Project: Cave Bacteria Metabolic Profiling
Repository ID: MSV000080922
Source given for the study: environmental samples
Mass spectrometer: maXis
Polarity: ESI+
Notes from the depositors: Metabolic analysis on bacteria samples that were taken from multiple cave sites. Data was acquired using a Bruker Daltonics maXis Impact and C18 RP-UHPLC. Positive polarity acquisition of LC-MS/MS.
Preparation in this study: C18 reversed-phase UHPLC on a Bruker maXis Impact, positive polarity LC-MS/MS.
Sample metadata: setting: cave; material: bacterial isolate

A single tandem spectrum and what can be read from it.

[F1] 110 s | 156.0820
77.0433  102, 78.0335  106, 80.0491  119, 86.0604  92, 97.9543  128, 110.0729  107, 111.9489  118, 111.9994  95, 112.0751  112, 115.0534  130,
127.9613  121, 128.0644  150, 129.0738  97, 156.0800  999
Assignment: Tentative composition C11H10N+. A better scan would help confirm this.
